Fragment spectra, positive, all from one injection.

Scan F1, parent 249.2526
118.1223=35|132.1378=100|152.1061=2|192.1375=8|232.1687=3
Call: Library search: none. No confident formula. Low-mass fragments fit 132.1378 C7H18NO+, 118.1223 C6H16NO+. Elutes at 76.2 min.

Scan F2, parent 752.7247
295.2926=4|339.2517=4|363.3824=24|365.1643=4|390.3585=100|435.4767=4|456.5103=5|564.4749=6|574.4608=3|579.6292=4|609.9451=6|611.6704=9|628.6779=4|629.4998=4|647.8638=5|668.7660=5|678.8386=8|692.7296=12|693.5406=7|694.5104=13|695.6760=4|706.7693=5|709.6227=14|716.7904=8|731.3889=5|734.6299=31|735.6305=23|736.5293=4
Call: Best ion formula, uncertain: C51H94NO2+. Much of the strong signal is not assigned to this ion. Elutes at 75.8 min.

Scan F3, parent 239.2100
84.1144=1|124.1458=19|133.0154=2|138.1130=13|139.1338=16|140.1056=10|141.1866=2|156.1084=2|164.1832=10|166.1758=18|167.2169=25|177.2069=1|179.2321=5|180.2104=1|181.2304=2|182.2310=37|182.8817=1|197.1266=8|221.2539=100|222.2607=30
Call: Ion formula C14H27N2O+; adduct and structure open. This scan alone may not settle the call. Much of the strong signal is not assigned to this ion. Elutes at 76.1 min.

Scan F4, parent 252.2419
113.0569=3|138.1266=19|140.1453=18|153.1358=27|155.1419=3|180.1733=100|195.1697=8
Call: Likely formula C15H29N3 ([M+H]+, ion C15H30N3+). This scan alone may not settle the call. Estimated probability 0.91. Elutes at 76.0 min.
Peak formulas, by exact mass: 138.1266 = C9H16N+ loss of C6H14N2; 180.1733 = C12H22N+ loss of C3H8N2

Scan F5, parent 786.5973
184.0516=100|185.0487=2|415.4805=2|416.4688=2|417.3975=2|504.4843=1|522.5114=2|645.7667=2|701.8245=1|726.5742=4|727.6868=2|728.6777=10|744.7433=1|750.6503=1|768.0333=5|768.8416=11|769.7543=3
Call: Best ion formula, uncertain: C44H85NO8P+. This scan alone may not settle the call. Estimated probability 0.73. Elutes at 75.9 min.

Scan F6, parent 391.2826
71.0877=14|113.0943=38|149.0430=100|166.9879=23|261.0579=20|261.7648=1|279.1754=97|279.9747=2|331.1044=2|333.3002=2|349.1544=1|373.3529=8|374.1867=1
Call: Best ion formula, uncertain: C24H39O4+. This scan alone may not settle the call. Much of the strong signal is not assigned to this ion. Elutes at 76.1 min.

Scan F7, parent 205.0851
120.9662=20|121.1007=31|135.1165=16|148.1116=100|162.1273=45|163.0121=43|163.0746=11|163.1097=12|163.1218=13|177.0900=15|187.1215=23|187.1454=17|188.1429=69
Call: Best ion formula, uncertain: C12H13O3+. This scan alone may not settle the call. Elutes at 76.2 min.

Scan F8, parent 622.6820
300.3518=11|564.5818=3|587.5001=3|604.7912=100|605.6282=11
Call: Best ion formula, uncertain: C42H88NO+. This scan alone may not settle the call. Elutes at 76.2 min.

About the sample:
Organism or sample type: Homo sapiens
MS platform: LTQ Orbitrap Velos
Preparation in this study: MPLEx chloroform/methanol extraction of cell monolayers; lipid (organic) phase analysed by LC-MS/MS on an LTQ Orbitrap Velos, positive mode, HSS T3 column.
Sample: time: 24 h; treatment: icMERS-CoV infection; material: primary human airway epithelial cells; method: lipidomics LC-MS/MS positive mode, HSS T3 column, LTQ Orbitrap Velos
Title: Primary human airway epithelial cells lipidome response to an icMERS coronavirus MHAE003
